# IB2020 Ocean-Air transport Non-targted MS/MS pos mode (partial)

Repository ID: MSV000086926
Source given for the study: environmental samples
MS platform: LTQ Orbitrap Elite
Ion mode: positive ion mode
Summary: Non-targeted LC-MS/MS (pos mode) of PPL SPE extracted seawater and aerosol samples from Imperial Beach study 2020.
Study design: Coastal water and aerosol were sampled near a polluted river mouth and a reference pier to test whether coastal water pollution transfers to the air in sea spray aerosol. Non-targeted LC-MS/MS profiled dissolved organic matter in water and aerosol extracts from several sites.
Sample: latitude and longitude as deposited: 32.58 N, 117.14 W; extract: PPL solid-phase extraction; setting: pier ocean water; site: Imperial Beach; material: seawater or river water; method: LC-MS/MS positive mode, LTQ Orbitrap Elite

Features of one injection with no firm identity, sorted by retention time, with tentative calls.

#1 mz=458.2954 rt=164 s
(458.2943, 100) (C20H44NO10+ precursor)
(220.1536, 18) (C10H22NO4+)
(264.1797, 16) (C12H26NO5+)
(308.2057, 13) (C14H30NO6+)
(132.1014, 5) (C6H14NO2+)
(114.0908, 4) (C6H12NO+)
(265.1830, 2)
(309.2090, 2)
(221.1571, 2)
(176.1275, 1) (C8H18NO3+)
Result: C20H44NO10+; most likely C20H43NO10 as [M+H]+. No structure assigned.
Possible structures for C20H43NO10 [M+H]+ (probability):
OCCOCCOCCOCCNCCOCCOCCOCCOCCOCCO: 0.26
OCCOCCOCCOCCN(CCOCCOCCO)CCOCCOCCO (in silico): 0.03
OCCOCCOCCOCCN(CCOCCO)CCOCCOCCOCCO (in silico): 0.03
not listed: 0.68

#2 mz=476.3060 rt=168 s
(133.0854, 100) (C6H13O3+ (*CCOCCOCCO))
(89.0592, 67) (C4H9O2+ (*CCOCCO))
(101.0593, 54) (C5H9O2+)
(145.0854, 51) (C7H13O3+)
(163.0960, 30) (C7H15O4+ (*COCCOCCOCCO))
(207.1221, 22) (C9H19O5+ (*COCCOCCOCCOCCO))
(119.0696, 18) (C5H11O3+ (*COCCOCCO))
(458.1444, 18)
(431.2489, 15)
(177.1115, 14) (C8H17O4+ (*CCOCCOCCOCCO))
Result: Likely decaethylene glycol, OCCOCCOCCOCCOCCOCCOCCOCCOCCOCCO (C20H42O11, [M+NH4]+). Class: Organooxygen compounds.
Possible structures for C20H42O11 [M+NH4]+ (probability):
decaethylene glycol, OCCOCCOCCOCCOCCOCCOCCOCCOCCOCCO: 0.82
not listed: 0.18

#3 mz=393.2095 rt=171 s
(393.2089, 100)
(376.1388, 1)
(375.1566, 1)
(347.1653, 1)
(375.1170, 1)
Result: Ion formula probably C16H34NaO9+. This ion alone may not settle the call.

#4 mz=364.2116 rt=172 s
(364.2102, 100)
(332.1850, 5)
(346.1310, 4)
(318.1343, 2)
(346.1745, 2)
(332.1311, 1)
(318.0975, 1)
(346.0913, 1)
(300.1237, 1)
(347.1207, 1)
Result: Composition C20H30NO5+; not identified further. A better scan would help confirm this.

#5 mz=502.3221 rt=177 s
(502.3202, 100) (C22H48NO11+ precursor)
(264.1796, 18) (C12H26NO5+)
(220.1536, 16) (C10H22NO4+)
(308.2056, 15) (C14H30NO6+)
(352.2315, 10) (C16H34NO7+)
(114.0908, 5) (C6H12NO+)
(423.1526, 4)
(176.1275, 2) (C8H18NO3+)
(132.1013, 2) (C6H14NO2+)
(309.2095, 2)
Result: Ion formula probably C22H48NO11+.
Possible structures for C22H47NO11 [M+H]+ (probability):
OCCOCCOCCOCCNCCOCCOCCOCCOCCOCCOCCO: 0.09
OCCOCCOCCOCCOCCNCCOCCOCCOCCOCCOCCO: 0.07
OCCOCCOCCOCCOCCN(CCO)CCOCCOCCOCCOCCO (in silico): 0.03
OCCOCCOCCOCCN(CCOCCOCCO)CCOCCOCCOCCO (in silico): 0.03
not listed: 0.78

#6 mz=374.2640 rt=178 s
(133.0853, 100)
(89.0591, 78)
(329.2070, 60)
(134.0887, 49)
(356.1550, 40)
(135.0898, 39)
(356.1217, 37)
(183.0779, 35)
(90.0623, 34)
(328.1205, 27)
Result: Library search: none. No confident formula. Low-mass fragments fit 133.0853 C6H13O3+, 89.0591 C4H9O2+.

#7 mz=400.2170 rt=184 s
(400.2172, 100) (C16H34NO10+ precursor)
(103.0384, 17) (C4H7O3+)
(147.0648, 5) (C6H11O4+)
(279.1430, 4) (C12H23O7+)
(382.1769, 4)
(235.1163, 3) (C10H19O6+)
(382.1378, 3)
(354.1915, 3)
(207.1221, 2) (C9H19O5+)
(103.0750, 2) (C5H11O2+)
Result: C16H34NO10+; most likely C16H30O10 as [M+NH4]+. No structure assigned. Class: Carboxylic acids and derivatives.
Possible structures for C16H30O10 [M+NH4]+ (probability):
CCOC(=O)COCCOCCOCCOCCOCCOCC(=O)O (in silico): 0.13
COC(=O)CCOCCOCCOCCOCCOCCOCC(=O)O: 0.09
not listed: 0.78

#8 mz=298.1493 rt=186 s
(117.0541, 100) (C5H9O3+)
(280.1177, 26)
(103.0748, 15) (C5H11O2+)
(248.0906, 13)
(103.0385, 13) (C4H7O3+)
(252.1229, 8)
(161.0803, 7) (C7H13O4+)
(238.1066, 7)
(280.1550, 7)
(280.1892, 6)
Result: [M+NH4]+ of C11H20O8; best candidate, uncertain: COC(=O)COCCOCCOCCOCC(=O)O. Class: Carboxylic acids and derivatives.
Possible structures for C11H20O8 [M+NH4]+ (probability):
COC(=O)COCCOCCOCCOCC(=O)O: 0.53
not listed: 0.47
